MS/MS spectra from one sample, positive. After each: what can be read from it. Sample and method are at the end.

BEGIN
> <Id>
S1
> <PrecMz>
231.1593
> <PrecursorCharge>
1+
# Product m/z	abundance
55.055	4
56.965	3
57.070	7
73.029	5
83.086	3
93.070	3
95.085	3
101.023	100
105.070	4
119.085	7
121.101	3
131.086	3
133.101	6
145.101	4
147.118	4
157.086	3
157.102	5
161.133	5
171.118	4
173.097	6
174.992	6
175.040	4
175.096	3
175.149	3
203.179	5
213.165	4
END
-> Tentatively Dibutyl succinate, CCCCOC(=O)CCC(=O)OCCCC (C12H22O4, [M+H]+). Likely class: Fatty Acyls. (p = 0.56). It comes off at 304 s.
Annotated peaks: 55.055 C4H7+ | 57.070 C4H9+ | 73.029 C3H5O2+ | 101.023 C4H5O3+ | 105.070 C8H9+ | 119.085 C9H11+ | 133.101 C10H13+ | 147.118 C11H15+
Candidates for C12H22O4 [M+H]+, with the chance of each: Dibutyl succinate, CCCCOC(=O)CCC(=O)OCCCC (0.56) | bis(2-methylpropyl) 2-methylpropanedioate, CC(C)COC(=O)C(C)C(=O)OCC(C)C (0.04) | none of these (0.40)

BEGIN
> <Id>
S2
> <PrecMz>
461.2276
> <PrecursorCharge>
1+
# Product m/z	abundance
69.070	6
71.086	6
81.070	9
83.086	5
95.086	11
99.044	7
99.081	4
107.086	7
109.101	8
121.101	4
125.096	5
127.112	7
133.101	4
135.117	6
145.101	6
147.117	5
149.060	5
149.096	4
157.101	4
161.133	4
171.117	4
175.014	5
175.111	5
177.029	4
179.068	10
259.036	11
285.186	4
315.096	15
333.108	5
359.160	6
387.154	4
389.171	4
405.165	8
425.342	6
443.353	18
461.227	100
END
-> Ion C20H39NaO8P+, likely [M+Na]+ of C20H39O8P; structure open. Another ion of the same compound would help confirm this. (p = 0.72). It comes off at 305 s.
Annotated peaks: 69.070 C5H9+ | 71.086 C5H11+ | 81.070 C6H9+ | 83.086 C6H11+ | 95.086 C7H11+ | 99.044 C5H7O2+ | 99.081 C6H11O+ | 107.086 C8H11+ | 109.101 C8H13+ | 121.101 C9H13+ | 125.096 C8H13O+ | 127.112 C8H15O+ | 133.101 C10H13+ | 135.117 C10H15+ | 145.101 C11H13+ | 147.117 C11H15+ | 149.060 C9H9O2+ | 149.096 C10H13O+ | 157.101 C12H13+ | 161.133 C12H17+ | 171.117 C13H15+ | 175.014 C4H9NaO4P+ | 175.111 C12H15O+ | 177.029 C4H11NaO4P+ | 179.068 C8H12NaO3+ | 285.186 C19H25O2+ | 333.108 C12H23NaO7P+ | 359.160 C15H29NaO6P+ | 387.154 C16H29NaO7P+ | 389.171 C16H31NaO7P+ | 405.165 C16H31NaO8P+ | 461.227 C20H39NaO8P+ (precursor)

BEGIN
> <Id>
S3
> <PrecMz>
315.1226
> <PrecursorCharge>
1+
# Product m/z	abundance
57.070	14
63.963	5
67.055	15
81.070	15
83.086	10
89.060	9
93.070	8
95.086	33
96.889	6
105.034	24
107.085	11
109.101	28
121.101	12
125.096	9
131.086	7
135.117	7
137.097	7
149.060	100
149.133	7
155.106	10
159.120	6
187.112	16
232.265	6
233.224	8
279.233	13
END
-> Tentatively Diethylene glycol dibenzoate, O=C(OCCOCCOC(=O)c1ccccc1)c1ccccc1 (C18H18O5, [M+H]+). (p = 0.63). It comes off at 306 s.
Annotated peaks: 57.070 C4H9+ | 67.055 C5H7+ | 81.070 C6H9+ | 83.086 C6H11+ | 93.070 C7H9+ | 95.086 C7H11+ | 105.034 C7H5O+ | 107.085 C8H11+ | 109.101 C8H13+ | 121.101 C9H13+ | 125.096 C8H13O+ | 131.086 C10H11+ | 135.117 C10H15+ | 137.097 C9H13O+ | 149.060 C9H9O2+ | 187.112 C13H15O+
Candidates for C18H18O5 [M+H]+, with the chance of each: Diethylene glycol dibenzoate, O=C(OCCOCCOC(=O)c1ccccc1)c1ccccc1 (0.63) | none of these (0.37)

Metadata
Sample origin: Homo sapiens
Acquired on: Q Exactive
Sample: time: day 13; extract: methanol-water (4:1); material: saliva swab; clinical group: Staphylococcus aureus device infection; treatment: bacteriophage therapy with antibiotics; method: C18 reverse phase, positive ESI, Q Exactive
Dataset: Bacteriophage
